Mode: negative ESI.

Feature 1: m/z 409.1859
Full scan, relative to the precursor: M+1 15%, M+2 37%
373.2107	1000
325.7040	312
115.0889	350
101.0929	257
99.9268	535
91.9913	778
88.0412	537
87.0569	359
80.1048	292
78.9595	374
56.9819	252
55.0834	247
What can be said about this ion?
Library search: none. Formula: undetermined. Precursor loses HCl to 373.2107. Fragments with one fitting formula: 87.0569 C3H7N2O-. tR 10.1 min. Energy setting: 53.

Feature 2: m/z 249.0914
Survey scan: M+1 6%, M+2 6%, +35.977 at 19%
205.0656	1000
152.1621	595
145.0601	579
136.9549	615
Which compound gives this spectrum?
Tentatively Thr-Met, CSCCC(NC(=O)C(N)C(C)O)C(=O)O or a related isomer (C9H18N2O4S, [M-H]-). Much of the strong signal is not assigned to this ion. tR 10.1 min. Energy setting: 53.

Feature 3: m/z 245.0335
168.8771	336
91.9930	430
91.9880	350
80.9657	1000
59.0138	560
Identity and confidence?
Likely inorganic or metal-containing ion. Confidence 0.65. tR 11.1 min. Energy setting: 53.

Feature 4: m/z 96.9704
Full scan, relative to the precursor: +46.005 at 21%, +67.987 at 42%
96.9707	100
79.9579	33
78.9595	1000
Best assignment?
Best ion formula, uncertain: CH2ClO3-. Confidence 0.59. tR 13.0 min. Energy setting: 53.

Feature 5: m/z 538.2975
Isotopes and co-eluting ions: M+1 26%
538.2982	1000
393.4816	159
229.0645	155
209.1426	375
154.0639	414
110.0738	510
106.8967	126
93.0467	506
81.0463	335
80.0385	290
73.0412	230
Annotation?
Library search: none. Formula: undetermined. Fragments with one fitting formula: 81.0463 C4H5N2-, 73.0412 C2H5N2O-. tR 13.3 min. Energy setting: 53.

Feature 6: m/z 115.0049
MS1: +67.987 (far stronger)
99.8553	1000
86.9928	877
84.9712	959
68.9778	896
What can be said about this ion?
Likely inorganic or metal-containing ion. Confidence 0.65. tR 14.0 min. Energy setting: 53.

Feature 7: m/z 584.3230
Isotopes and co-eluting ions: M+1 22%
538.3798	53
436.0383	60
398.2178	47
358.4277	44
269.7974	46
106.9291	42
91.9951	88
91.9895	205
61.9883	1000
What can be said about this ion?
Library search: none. Tentative formulas, best first: C33H46NO8- 0.37. tR 16.5 min. Energy setting: 53.

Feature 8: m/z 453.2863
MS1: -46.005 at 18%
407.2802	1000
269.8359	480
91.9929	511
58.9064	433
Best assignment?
Best ion formula, uncertain: C25H41O7-. Much of the strong signal is not assigned to this ion. tR 17.4 min. Energy setting: 53.

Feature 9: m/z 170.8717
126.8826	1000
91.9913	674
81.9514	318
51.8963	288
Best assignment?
Likely inorganic or metal-containing ion. Confidence 0.65. The spectrum may be mixed. tR 22.5 min. Energy setting: 53.

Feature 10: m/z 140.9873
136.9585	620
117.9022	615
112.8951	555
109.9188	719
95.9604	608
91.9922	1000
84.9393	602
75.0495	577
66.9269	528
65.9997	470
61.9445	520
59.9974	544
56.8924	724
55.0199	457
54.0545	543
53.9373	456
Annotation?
Likely inorganic or metal-containing ion. Confidence 0.65. tR 23.3 min. Energy setting: 53.

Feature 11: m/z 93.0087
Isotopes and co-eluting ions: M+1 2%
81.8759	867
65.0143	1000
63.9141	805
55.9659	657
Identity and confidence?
Likely inorganic or metal-containing ion. Confidence 0.65. tR 24.6 min. Energy setting: 53.

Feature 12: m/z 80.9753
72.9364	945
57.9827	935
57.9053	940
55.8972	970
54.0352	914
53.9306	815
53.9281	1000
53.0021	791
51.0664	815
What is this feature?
Likely inorganic or metal-containing ion. Confidence 0.65. tR 27.0 min. Energy setting: 53.

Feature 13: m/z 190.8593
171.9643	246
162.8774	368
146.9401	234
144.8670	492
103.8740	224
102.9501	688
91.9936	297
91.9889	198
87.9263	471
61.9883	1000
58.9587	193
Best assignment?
Likely inorganic or metal-containing ion. Confidence 0.80. The spectrum may be mixed. tR 28.1 min. Energy setting: 53.

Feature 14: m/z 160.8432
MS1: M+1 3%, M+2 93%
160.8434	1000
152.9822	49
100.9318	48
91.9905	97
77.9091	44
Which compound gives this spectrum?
Likely inorganic or metal-containing ion. Confidence 0.65. tR 32.5 min. Energy setting: 53.

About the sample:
Organism: Mus musculus
Mass spectrometer: Thermo Q Exactive Orbitrap
Run details: material: duodenum intestinal content; time: 4 h after injection; treatment: vehicle (saline); treatment group: Vehicle; sample source: Intestinal content; chromatography: HILIC; Merck SeQuant ZIC-HILIC (150 x 2.1 mm, 5 µm)
Dataset: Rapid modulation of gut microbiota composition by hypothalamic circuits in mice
